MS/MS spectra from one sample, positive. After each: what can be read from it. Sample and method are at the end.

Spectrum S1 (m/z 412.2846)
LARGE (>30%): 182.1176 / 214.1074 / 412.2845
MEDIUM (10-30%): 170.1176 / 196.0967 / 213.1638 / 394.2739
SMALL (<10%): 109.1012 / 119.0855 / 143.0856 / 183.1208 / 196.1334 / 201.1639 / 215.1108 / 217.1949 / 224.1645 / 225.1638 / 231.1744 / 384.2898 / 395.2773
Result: Composition C26H38NO3+; not identified further. Class: Prenol lipids. RT = 514 s.
Fragment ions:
- 412.2845 = precursor
- 394.2739 = C26H36NO2+ (loss of H2O)
- 384.2898 = C25H38NO2+ (loss of CO)
- 231.1744 = C16H23O+ (loss of C10H15NO2)
- 225.1638 = C17H21+ (loss of C9H17NO3)
- 224.1645 = C13H22NO2+ (loss of C13H16O)
- 217.1949 = C16H25+ (loss of C10H13NO3)
- 213.1638 = C16H21+ (loss of C10H17NO3)
- 201.1639 = C15H21+
- 196.1334 = C11H18NO2+
- 196.0967 = C10H14NO3+
- 182.1176 = C10H16NO2+
- 170.1176 = C9H16NO2+
- 143.0856 = C11H11+
- 119.0855 = C9H11+
- 109.1012 = C8H13+

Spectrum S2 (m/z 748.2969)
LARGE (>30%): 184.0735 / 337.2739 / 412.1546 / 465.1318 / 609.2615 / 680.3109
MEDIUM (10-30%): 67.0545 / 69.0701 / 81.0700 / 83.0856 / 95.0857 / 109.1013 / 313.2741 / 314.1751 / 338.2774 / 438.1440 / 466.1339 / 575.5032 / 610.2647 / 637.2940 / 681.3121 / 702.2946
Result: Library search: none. Formula: undetermined. Low-mass fragments fit 109.1013 C8H13+, 95.0857 C7H11+, 83.0856 C6H11+, 81.0700 C6H9+, 69.0701 C5H9+, 67.0545 C5H7+. RT = 513 s

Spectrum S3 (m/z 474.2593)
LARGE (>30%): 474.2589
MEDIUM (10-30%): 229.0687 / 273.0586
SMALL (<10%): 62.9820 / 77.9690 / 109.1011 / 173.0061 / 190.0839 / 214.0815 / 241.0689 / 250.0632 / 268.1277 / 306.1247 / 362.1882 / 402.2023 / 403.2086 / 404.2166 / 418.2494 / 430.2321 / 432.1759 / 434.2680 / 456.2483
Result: Ion formula probably C21H42NNaO7P+. The call may need more than this one scan. RT = 513 s

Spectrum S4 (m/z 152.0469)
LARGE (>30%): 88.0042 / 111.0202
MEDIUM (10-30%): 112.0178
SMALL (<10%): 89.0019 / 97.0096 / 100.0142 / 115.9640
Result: Ion formula probably C6H11KNO+. This ion alone may not settle the call. RT = 524 s.
Fragment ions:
- 111.0202 = C4H8KO+ (loss of C2H3N)

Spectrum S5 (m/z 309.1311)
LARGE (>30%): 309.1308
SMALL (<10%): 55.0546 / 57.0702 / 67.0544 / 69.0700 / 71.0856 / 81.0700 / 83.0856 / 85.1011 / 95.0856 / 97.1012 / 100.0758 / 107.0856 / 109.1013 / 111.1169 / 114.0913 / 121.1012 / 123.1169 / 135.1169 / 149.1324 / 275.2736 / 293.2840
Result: Ion formula probably C14H22NaO6+. A better scan would help confirm this. RT = 527 s.
Fragment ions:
- 309.1308 = precursor
- 149.1324 = C11H17+ (loss of C3H5NaO6)
- 135.1169 = C10H15+ (loss of C4H7NaO6)
- 123.1169 = C9H15+ (loss of C5H7NaO6)
- 121.1012 = C9H13+ (loss of C5H9NaO6)
- 111.1169 = C8H15+ (loss of C6H7NaO6)
- 109.1013 = C8H13+
- 107.0856 = C8H11+
- 97.1012 = C7H13+
- 95.0856 = C7H11+
- 85.1011 = C6H13+
- 83.0856 = C6H11+
- 81.0700 = C6H9+
- 71.0856 = C5H11+
- 69.0700 = C5H9+
- 67.0544 = C5H7+
- 57.0702 = C4H9+
- 55.0546 = C4H7+

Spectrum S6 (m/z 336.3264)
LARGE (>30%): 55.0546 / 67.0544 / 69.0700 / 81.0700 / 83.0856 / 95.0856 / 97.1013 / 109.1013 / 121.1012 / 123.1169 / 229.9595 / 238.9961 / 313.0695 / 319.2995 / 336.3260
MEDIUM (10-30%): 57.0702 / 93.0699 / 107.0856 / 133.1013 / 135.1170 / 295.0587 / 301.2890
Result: Tentatively the lipid FA 22:2 amide (C22H41NO, [M+H]+). RT = 526 s.
Fragment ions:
- 336.3260 = precursor
- 319.2995 = C22H39O+ (loss of NH3)
- 301.2890 = C22H37+ (loss of H2O + NH3)
- 135.1170 = C10H15+
- 133.1013 = C10H13+
- 123.1169 = C9H15+
- 121.1012 = C9H13+
- 109.1013 = C8H13+
- 107.0856 = C8H11+
- 97.1013 = C7H13+
- 95.0856 = C7H11+
- 93.0699 = C7H9+
- 83.0856 = C6H11+
- 81.0700 = C6H9+
- 69.0700 = C5H9+
- 67.0544 = C5H7+
- 57.0702 = C4H9+
- 55.0546 = C4H7+

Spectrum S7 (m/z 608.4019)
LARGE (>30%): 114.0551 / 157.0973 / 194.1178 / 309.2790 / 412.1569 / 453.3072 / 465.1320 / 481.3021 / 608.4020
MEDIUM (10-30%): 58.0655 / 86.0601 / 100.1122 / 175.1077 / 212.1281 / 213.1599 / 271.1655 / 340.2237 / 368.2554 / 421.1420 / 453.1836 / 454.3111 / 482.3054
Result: C31H54N5O7+; most likely C31H53N5O7 as [M+H]+. No structure assigned. Class: Peptidomimetics. RT = 518 s.
Fragment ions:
- 608.4020 = precursor
- 481.3021 = C24H41N4O6+ (loss of C7H13NO)
- 453.3072 = C23H41N4O5+ (loss of C8H13NO2)
- 368.2554 = C19H34N3O4+
- 340.2237 = C17H30N3O4+
- 309.2790 = C20H37O2+
- 271.1655 = C13H23N2O4+
- 213.1599 = C11H21N2O2+
- 212.1281 = C11H18NO3+
- 194.1178 = C11H16NO2+
- 175.1077 = C7H15N2O3+
- 157.0973 = C7H13N2O2+
- 114.0551 = C5H8NO2+
- 100.1122 = C6H14N+
- 86.0601 = C4H8NO+
- 58.0655 = C3H8N+
Ranked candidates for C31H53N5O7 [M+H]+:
- CCC(C)C1NC(=O)C2CCCN2C(=O)C(C(C)CC)OC(=O)CCNC(=O)C(C)N(C)C(=O)C(C(C)CC)N(C)C1=O (0.10)
- CCC(C)C1N=C(O)C2CCCN2C(=O)C(CC(C)C)OC(=O)CCN=C(O)C(C)N(C)C(=O)C(C(C)CC)N(C)C1=O (0.05)
- other (0.85)

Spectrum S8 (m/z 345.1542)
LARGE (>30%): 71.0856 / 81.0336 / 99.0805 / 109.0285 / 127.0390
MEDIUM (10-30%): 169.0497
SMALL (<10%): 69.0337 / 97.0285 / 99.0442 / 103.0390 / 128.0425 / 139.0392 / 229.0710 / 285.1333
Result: Ion formula probably C16H25O8+. RT = 516 s.
Fragment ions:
- 285.1333 = C14H21O6+ (loss of C2H4O2)
- 229.0710 = C10H13O6+ (loss of C6H12O2)
- 169.0497 = C8H9O4+ (loss of C8H16O4)
- 139.0392 = C7H7O3+
- 127.0390 = C6H7O3+
- 109.0285 = C6H5O2+
- 103.0390 = C4H7O3+
- 99.0805 = C6H11O+
- 99.0442 = C5H7O2+
- 97.0285 = C5H5O2+
- 81.0336 = C5H5O+
- 71.0856 = C5H11+
- 69.0337 = C4H5O+

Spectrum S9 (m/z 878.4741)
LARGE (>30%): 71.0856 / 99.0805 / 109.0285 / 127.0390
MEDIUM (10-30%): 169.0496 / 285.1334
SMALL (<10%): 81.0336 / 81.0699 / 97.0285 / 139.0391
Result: C42H72NO18+; most likely C42H68O18 as [M+NH4]+. No structure assigned. RT = 522 s.
Fragment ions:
- 285.1334 = C14H21O6+
- 169.0496 = C8H9O4+
- 139.0391 = C7H7O3+
- 127.0390 = C6H7O3+
- 109.0285 = C6H5O2+
- 99.0805 = C6H11O+
- 97.0285 = C5H5O2+
- 81.0699 = C6H9+
- 81.0336 = C5H5O+
- 71.0856 = C5H11+

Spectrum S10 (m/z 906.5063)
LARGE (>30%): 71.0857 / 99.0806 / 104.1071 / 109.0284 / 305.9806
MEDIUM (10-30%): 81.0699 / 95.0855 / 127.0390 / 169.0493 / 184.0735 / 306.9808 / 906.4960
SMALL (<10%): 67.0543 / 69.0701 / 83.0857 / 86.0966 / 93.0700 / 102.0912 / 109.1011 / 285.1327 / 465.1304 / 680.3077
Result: Ion formula probably C44H76NO18+. A better scan would help confirm this. RT = 525 s.
Fragment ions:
- 906.4960 = precursor
- 306.9808 = C8H5NO12+•
- 285.1327 = C14H21O6+
- 184.0735 = C9H12O4+•
- 169.0493 = C8H9O4+
- 127.0390 = C6H7O3+
- 109.1011 = C8H13+
- 109.0284 = C6H5O2+
- 99.0806 = C6H11O+
- 95.0855 = C7H11+
- 93.0700 = C7H9+
- 83.0857 = C6H11+
- 81.0699 = C6H9+
- 71.0857 = C5H11+
- 69.0701 = C5H9+
- 67.0543 = C5H7+

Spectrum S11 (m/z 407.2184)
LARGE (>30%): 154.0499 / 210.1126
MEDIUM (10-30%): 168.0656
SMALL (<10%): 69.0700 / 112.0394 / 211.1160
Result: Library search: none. Candidate ion formulas, none certain: C21H31N2O6+ 0.39. Low-mass fragments fit 168.0656 C8H10NO3+, 154.0499 C7H8NO3+. RT = 521 s

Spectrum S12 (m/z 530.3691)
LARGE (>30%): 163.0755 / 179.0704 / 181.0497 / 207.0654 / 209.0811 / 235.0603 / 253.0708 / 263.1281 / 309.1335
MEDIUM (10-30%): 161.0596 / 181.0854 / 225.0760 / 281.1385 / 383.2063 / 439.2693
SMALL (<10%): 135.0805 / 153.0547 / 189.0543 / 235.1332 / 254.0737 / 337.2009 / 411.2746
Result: C28H52NO8+; most likely C28H48O8 as [M+NH4]+. No structure assigned. RT = 523 s.
Fragment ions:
- 411.2746 = C23H39O6+ (loss of C5H13NO2)
- 281.1385 = C15H21O5+
- 263.1281 = C15H19O4+
- 253.0708 = C12H13O6+
- 235.1332 = C14H19O3+
- 235.0603 = C12H11O5+
- 225.0760 = C11H13O5+
- 209.0811 = C11H13O4+
- 207.0654 = C11H11O4+
- 189.0543 = C11H9O3+
- 181.0854 = C10H13O3+
- 181.0497 = C9H9O4+
- 179.0704 = C10H11O3+
- 163.0755 = C10H11O2+
- 161.0596 = C10H9O2+
- 153.0547 = C8H9O3+
- 135.0805 = C9H11O+

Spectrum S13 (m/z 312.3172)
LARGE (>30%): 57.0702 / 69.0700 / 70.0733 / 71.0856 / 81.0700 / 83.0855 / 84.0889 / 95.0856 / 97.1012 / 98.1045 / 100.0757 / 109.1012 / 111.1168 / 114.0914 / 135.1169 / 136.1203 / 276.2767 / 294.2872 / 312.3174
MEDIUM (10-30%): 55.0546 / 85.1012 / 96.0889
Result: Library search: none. Formula: undetermined. Low-mass fragments fit 111.1168 C8H15+, 109.1012 C8H13+, 100.0757 C5H10NO+, 97.1012 C7H13+, 95.0856 C7H11+, 85.1012 C6H13+, 83.0855 C6H11+, 81.0700 C6H9+, 71.0856 C5H11+, 69.0700 C5H9+, 57.0702 C4H9+, 55.0546 C4H7+. RT = 517 s

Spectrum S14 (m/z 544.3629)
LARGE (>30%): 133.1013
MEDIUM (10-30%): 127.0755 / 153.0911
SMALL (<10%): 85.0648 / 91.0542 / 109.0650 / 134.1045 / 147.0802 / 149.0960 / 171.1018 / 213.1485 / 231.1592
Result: Ion formula probably C32H50NO6+. RT = 519 s.
Fragment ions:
- 231.1592 = C12H23O4+
- 213.1485 = C12H21O3+
- 171.1018 = C9H15O3+
- 153.0911 = C9H13O2+
- 149.0960 = C10H13O+
- 147.0802 = C10H11O+
- 133.1013 = C10H13+
- 127.0755 = C7H11O2+
- 109.0650 = C7H9O+
- 91.0542 = C7H7+
- 85.0648 = C5H9O+

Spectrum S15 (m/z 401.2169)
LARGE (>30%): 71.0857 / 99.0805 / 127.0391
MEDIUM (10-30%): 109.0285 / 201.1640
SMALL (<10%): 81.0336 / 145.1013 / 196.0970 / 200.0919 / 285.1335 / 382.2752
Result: C20H33O8+; most likely C20H32O8 as [M+H]+. No structure assigned. RT = 515 s.
Fragment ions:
- 285.1335 = C14H21O6+ (loss of C6H12O2)
- 201.1640 = C15H21+
- 145.1013 = C11H13+
- 127.0391 = C6H7O3+
- 109.0285 = C6H5O2+
- 99.0805 = C6H11O+
- 81.0336 = C5H5O+
- 71.0857 = C5H11+

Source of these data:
Mass spectrometer: Q Exactive
Study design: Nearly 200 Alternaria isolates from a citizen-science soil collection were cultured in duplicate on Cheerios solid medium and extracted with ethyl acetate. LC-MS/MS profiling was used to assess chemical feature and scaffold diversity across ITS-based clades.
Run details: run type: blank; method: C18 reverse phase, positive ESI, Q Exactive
Study: Chemical and Genetic Fungal Diversity
